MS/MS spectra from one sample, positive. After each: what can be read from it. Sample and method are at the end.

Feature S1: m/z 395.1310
strong (>30%): 209.115 [C10H18NaO3+] 221.078 [C10H14NaO4+] 395.131 [precursor]
medium (5-30%): 81.071 [C6H9+] 85.029 [C4H5O2+] 105.019 [C3H5O4+] 107.086 [C8H11+] 119.086 [C9H11+] 127.039 [C6H7O3+] 147.044 [C9H7O2+] 147.117 [C11H15+] 203.179 209.006 [C7H6NaO6+] 215.053 [C7H12NaO6+] 305.136 [C15H22NaO5+]
weak (<5%): 87.008 [C3H3O3+] 95.086 [C7H11+] 105.070 [C8H9+]
-> C17H24NaO9+; most likely C17H24O9 as [M+Na]+. No structure assigned. Estimated probability 0.90. Observed at 246 s.

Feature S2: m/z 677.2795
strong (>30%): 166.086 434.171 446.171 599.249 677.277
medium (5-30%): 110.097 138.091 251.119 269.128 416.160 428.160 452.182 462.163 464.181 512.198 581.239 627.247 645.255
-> Neutral losses: CH4O to 645.255. Fragments with one fitting formula: 138.091 C8H12NO+, 110.097 C7H12N+. Observed at 246 s.

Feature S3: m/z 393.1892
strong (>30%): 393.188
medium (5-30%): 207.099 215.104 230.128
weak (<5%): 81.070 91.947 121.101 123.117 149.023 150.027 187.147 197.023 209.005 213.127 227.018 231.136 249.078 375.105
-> Fragments with one fitting formula: 149.023 C8H5O3+, 123.117 C9H15+, 121.101 C9H13+, 81.070 C6H9+. Observed at 247 s.

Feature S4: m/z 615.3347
strong (>30%): 287.055 [C15H11O6+] 289.053 [C9H14NaO9+] 615.335 [precursor]
medium (5-30%): 93.070 [C7H9+] 121.101 [C9H13+] 245.063 [C8H14NaO7+] 349.271 [C20H38NaO3+] 367.281 [C20H40NaO4+] 571.345 [C28H52NaO10+]
weak (<5%): 107.086 [C8H11+] 203.054 [C6H12NaO6+] 529.334 597.322
-> C29H52NaO12+; most likely C29H52O12 as [M+Na]+. No structure assigned. Estimated probability 0.87. Observed at 248 s.

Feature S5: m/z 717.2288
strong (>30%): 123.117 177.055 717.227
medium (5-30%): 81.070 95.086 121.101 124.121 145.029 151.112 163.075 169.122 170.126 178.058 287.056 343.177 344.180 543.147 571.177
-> Fragments with one fitting formula: 169.122 C10H17O2+, 151.112 C10H15O+, 123.117 C9H15+, 121.101 C9H13+, 95.086 C7H11+, 81.070 C6H9+. Observed at 249 s.

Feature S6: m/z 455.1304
strong (>30%): 229.047 [C11H10NaO4+] 405.094 437.121 [C22H22NaO8+]
medium (5-30%): 95.086 [C7H11+] 149.132 [C11H17+] 189.164 [C14H21+] 197.021 [C10H6NaO3+] 198.029 [C10H7NaO3+•] 199.036 [C10H8NaO3+] 201.164 [C15H21+] 203.179 231.063 [C11H12NaO4+] 247.057 345.075 373.069 377.100 [C20H18NaO6+] 423.105 [C21H20NaO8+] 455.131 [precursor]
-> Best ion formula, uncertain: C22H24NaO9+. Estimated probability 0.66. Observed at 249 s.

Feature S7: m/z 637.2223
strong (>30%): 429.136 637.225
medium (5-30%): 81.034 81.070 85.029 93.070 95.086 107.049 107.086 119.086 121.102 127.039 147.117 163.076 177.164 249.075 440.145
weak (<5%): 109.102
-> Fragments with one fitting formula: 147.117 C11H15+, 127.039 C6H7O3+, 121.102 C9H13+, 119.086 C9H11+, 107.086 C8H11+, 107.049 C7H7O+, 95.086 C7H11+, 93.070 C7H9+, 81.070 C6H9+. Observed at 249 s.

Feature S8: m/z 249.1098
strong (>30%): 81.070 [C6H9+] 249.110 [precursor]
medium (5-30%): 85.029 [C4H5O2+] 95.086 [C7H11+] 123.117 [C9H15+] 127.039 [C6H7O3+] 199.036 231.064
weak (<5%): 79.055 [C6H7+] 84.960 95.050 [C6H7O+] 97.029 [C5H5O2+] 107.086 [C8H11+] 125.986 143.997 175.075 [C11H11O2+] 203.180 231.101
-> Best ion formula, uncertain: C12H18NaO4+. A better scan would help confirm this. Estimated probability 0.78. Observed at 251 s.

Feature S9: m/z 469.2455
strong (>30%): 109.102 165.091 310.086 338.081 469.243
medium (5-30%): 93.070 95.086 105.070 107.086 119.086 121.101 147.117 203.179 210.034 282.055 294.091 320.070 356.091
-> Fragments with one fitting formula: 147.117 C11H15+, 121.101 C9H13+, 119.086 C9H11+, 109.102 C8H13+, 107.086 C8H11+, 105.070 C8H9+, 95.086 C7H11+, 93.070 C7H9+. Observed at 252 s.

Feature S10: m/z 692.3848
strong (>30%): 81.034 [C5H5O+] 193.122 [C12H17O2+] 211.133 [C12H19O3+] 267.159 [C15H23O4+] 285.169 [C15H25O5+] 495.295 [C27H43O8+]
medium (5-30%): 83.086 [C6H11+] 91.055 [C7H7+] 95.050 [C6H7O+] 105.070 [C8H9+] 111.081 [C7H11O+] 119.086 [C9H11+] 133.101 [C10H13+] 147.117 [C11H15+] 157.101 [C12H13+] 175.112 [C12H15O+] 459.274 477.284
-> Probably MGDG 24:4;O4, C33H54O14, as [M+NH4]+. Estimated probability 0.73. Observed at 252 s.

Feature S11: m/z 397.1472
strong (>30%): 191.070 [C11H11O3+] 215.053 [C7H12NaO6+] 223.094 [C10H16NaO4+] 397.147 [precursor]
medium (5-30%): 95.086 [C7H11+] 159.044 [C10H7O2+] 189.055 [C11H9O3+] 190.062 205.084 [C10H14NaO3+] 307.151 [C15H24NaO5+] 365.102
weak (<5%): 109.102 [C8H13+] 137.096 [C9H13O+] 165.091 [C10H13O2+] 379.136 [C17H24NaO8+]
-> C17H26NaO9+; most likely C17H26O9 as [M+Na]+. No structure assigned. Estimated probability 0.82. Observed at 253 s.

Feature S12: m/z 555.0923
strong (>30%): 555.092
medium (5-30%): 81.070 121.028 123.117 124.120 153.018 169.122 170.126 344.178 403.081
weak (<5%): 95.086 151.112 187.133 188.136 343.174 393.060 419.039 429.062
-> C30H19O11+; most likely C30H18O11 as [M+H]+. No structure assigned. Observed at 254 s.

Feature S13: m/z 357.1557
strong (>30%): 95.086 [C7H11+] 109.101 [C8H13+] 137.096 [C9H13O+] 165.091 [C10H13O2+]
medium (5-30%): 81.070 [C6H9+] 93.070 [C7H9+] 107.086 [C8H11+] 111.044 [C6H7O2+] 119.086 [C9H11+] 121.102 [C9H13+] 137.059 [C8H9O2+] 147.080 [C10H11O+] 155.106 [C9H15O2+] 165.055 [C9H9O3+] 277.087 307.096 321.111 357.157 [precursor]
-> Best ion formula, uncertain: C17H25O8+. This ion alone may not settle the call. Estimated probability 0.61. Observed at 254 s.

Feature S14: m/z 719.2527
strong (>30%): 365.120 545.199 [C26H34NaO11+] 557.185 [C23H34NaO14+] 719.250 [precursor]
medium (5-30%): 185.057 [C10H10NaO2+] 203.069 [C10H12NaO3+] 231.063 [C11H12NaO4+] 305.136 [C15H22NaO5+] 383.131 [C16H24NaO9+] 446.156 527.187 629.255
weak (<5%): 121.102 [C9H13+] 163.076 [C10H11O2+] 169.013 [C7H5O5+] 203.052 [C6H12NaO6+] 347.111 [C16H20NaO7+] 657.248
-> C33H44NaO16+; most likely C33H44O16 as [M+Na]+. No structure assigned. Estimated probability 0.85. Observed at 256 s.

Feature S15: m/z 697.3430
strong (>30%): 697.338 [precursor]
medium (5-30%): 163.075 [C10H11O2+] 451.194 [C21H32NaO9+] 469.204 [C21H34NaO10+]
weak (<5%): 81.034 [C5H5O+] 85.029 [C4H5O2+] 91.055 [C7H7+] 93.071 [C7H9+] 107.086 [C8H11+] 133.101 [C10H13+] 175.112 [C12H15O+] 193.122 [C12H17O2+] 243.084 [C9H16NaO6+] 251.126 [C12H20NaO4+] 443.184 487.215 [C21H36NaO11+] 653.312 679.328
-> Best ion formula, uncertain: C33H54NaO14+. This ion alone may not settle the call. Estimated probability 0.61. Observed at 257 s.

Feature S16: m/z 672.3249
strong (>30%): 85.029 [C4H5O2+] 107.086 [C8H11+] 137.060 [C8H9O2+] 163.075 [C10H11O2+] 233.117 [C14H17O3+] 327.143 [C16H23O7+] 329.174
medium (5-30%): 83.050 [C5H7O+] 95.086 [C7H11+] 97.065 [C6H9O+] 129.054 [C6H9O3+] 135.081 [C9H11O+] 153.091 [C9H13O2+] 163.039 [C9H7O3+] 215.106 [C14H15O2+] 231.100 309.133 [C16H21O6+] 311.164 [C20H23O3+]
-> Best ion formula, uncertain: C32H50NO14+. This ion alone may not settle the call. Estimated probability 0.51. Observed at 258 s.

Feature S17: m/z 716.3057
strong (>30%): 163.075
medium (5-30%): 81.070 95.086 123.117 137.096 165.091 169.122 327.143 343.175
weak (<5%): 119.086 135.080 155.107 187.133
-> Formula candidates: C40H46NO11+ (100% of fragment height). Top candidate: [M+H]+ of C40H45NO11. Assuming C40H46NO11+: assigned ions: 343.175 C17H27O7+, 327.143 C16H23O7+, 187.133 C10H19O3+, 169.122 C10H17O2+, 165.091 C10H13O2+, 163.075 C10H11O2+, 155.107 C9H15O2+, 137.096 C9H13O+, 135.080 C9H11O+, 123.117 C9H15+, 119.086 C9H11+, 95.086 C7H11+, 81.070 C6H9+. Observed at 260 s.

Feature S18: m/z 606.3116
strong (>30%): 81.070 [C6H9+] 119.086 [C9H11+] 135.117 [C10H15+] 161.132 [C12H17+] 189.164 [C14H21+]
medium (5-30%): 93.070 [C7H9+] 95.086 [C7H11+] 105.070 [C8H9+] 107.086 [C8H11+] 109.102 [C8H13+] 121.101 [C9H13+] 123.081 [C8H11O+] 133.101 [C10H13+] 147.044 [C9H7O2+] 147.117 [C11H15+] 159.117 [C12H15+] 199.148 [C15H19+] 217.159 [C15H21O+]
-> Best ion formula, uncertain: C28H48NO13+. Estimated probability 0.50. Observed at 261 s.

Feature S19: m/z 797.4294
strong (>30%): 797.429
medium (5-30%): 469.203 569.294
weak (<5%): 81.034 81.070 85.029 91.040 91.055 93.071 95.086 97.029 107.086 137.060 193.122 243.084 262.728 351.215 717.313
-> Fragments with one fitting formula: 107.086 C8H11+, 97.029 C5H5O2+, 95.086 C7H11+, 91.055 C7H7+, 91.040 C3H7O3+, 81.070 C6H9+. Commonly read as 91.055 (benzyl or tropylium), though other structures fit. Observed at 261 s.

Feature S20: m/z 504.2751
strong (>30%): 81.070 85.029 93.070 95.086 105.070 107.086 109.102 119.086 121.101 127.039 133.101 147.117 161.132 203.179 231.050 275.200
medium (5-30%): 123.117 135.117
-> Fragments with one fitting formula: 161.132 C12H17+, 147.117 C11H15+, 135.117 C10H15+, 133.101 C10H13+, 127.039 C6H7O3+, 123.117 C9H15+, 121.101 C9H13+, 119.086 C9H11+, 109.102 C8H13+, 107.086 C8H11+, 105.070 C8H9+, 95.086 C7H11+, 93.070 C7H9+, 85.029 C4H5O2+, 81.070 C6H9+. Formula candidates: C31H38NO5+ (90% of fragment height). Observed at 263 s.

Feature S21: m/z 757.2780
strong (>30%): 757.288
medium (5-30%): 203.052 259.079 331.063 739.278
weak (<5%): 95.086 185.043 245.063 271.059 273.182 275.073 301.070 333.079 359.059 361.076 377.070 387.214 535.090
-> Fragments with one fitting formula: 95.086 C7H11+. Observed at 263 s.

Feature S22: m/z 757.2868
strong (>30%): 757.287 [precursor]
medium (5-30%): 259.080 [C9H16NaO7+] 331.063 [C11H16NaO10+] 739.279 [C33H48NaO17+]
weak (<5%): 81.071 [C6H9+] 105.019 [C3H5O4+] 123.117 [C9H15+] 127.039 [C6H7O3+] 203.053 [C6H12NaO6+] 245.064 [C8H14NaO7+] 249.080 267.091 301.072 317.086 332.179 333.079 [C11H18NaO10+] 361.072 [C21H13O6+] 387.213 [C21H32NaO5+]
-> C33H50NaO18+; most likely C33H50O18 as [M+Na]+. No structure assigned. Estimated probability 0.74. Observed at 265 s.

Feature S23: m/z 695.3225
strong (>30%): 695.322 [precursor]
medium (5-30%): 467.188 [C21H32NaO10+] 469.204 [C21H34NaO10+]
weak (<5%): 81.034 [C5H5O+] 81.070 [C6H9+] 85.029 [C4H5O2+] 91.039 [C3H7O3+] 91.055 [C7H7+] 95.050 [C6H7O+] 97.029 [C5H5O2+] 101.024 [C4H5O3+] 119.086 [C9H11+] 127.039 [C6H7O3+] 145.101 [C11H13+] 147.117 [C11H15+] 163.112 [C11H15O+] 193.122 [C12H17O2+] 243.083 [C9H16NaO6+]
-> Best ion formula, uncertain: C33H52NaO14+. Estimated probability 0.56. Observed at 265 s.

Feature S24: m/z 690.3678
strong (>30%): 81.034 [C5H5O+] 193.122 [C12H17O2+] 211.133 [C12H19O3+] 283.154 [C15H23O5+] 285.169 [C15H25O5+] 493.279 [C27H41O8+]
medium (5-30%): 79.055 [C6H7+] 83.086 [C6H11+] 95.050 [C6H7O+] 119.086 [C9H11+] 147.117 [C11H15+] 157.101 [C12H13+] 163.112 [C11H15O+] 175.112 [C12H15O+] 214.180 [C12H24NO2+] 267.160 [C15H23O4+] 344.242 475.267
-> C33H56NO14+; most likely C33H52O14 as [M+NH4]+. No structure assigned. Estimated probability 0.89. Observed at 266 s.

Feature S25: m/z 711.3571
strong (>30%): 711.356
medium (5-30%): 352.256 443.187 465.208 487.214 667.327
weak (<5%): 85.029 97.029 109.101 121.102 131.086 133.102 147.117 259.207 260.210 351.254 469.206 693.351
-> Fragments with one fitting formula: 147.117 C11H15+, 133.102 C10H13+, 131.086 C10H11+, 121.102 C9H13+, 109.101 C8H13+, 97.029 C5H5O2+, 85.029 C4H5O2+. Observed at 267 s.

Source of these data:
Sample origin: Stachytarpheta cayennensis
MS platform: Q Exactive
This injection: extract: methanol-water (4:1); method: C18 reverse phase, positive mode, Q Exactive; latitude and longitude as deposited: 21.62 N, 158.01 W; material: plant
Data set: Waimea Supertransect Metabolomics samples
